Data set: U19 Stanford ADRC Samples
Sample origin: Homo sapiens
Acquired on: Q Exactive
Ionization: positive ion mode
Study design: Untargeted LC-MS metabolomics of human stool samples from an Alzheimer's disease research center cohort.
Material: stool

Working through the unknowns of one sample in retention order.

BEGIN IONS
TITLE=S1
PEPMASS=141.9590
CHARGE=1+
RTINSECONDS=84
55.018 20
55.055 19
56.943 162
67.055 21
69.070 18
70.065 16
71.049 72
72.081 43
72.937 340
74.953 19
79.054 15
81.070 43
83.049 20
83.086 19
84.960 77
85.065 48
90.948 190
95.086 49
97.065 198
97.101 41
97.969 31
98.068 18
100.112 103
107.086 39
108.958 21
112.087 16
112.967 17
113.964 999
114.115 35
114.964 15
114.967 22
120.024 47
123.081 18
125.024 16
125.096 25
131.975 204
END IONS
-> Reads as iron adduct ion (FeC3H4NO2+).

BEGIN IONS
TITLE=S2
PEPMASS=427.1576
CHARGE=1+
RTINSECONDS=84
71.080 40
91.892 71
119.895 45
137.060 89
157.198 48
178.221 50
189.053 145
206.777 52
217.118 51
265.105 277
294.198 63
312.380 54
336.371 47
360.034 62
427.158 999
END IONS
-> Tentative composition C18H28NaO10+.

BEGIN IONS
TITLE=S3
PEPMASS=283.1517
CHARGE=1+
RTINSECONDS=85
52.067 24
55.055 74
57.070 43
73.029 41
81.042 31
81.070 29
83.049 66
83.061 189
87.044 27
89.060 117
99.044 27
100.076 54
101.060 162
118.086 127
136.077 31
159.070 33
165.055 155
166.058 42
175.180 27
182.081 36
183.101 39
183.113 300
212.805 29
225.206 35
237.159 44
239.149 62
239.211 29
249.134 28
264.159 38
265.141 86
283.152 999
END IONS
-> Tentative composition C13H24NaO5+. This spectrum alone may not be enough to confirm it.
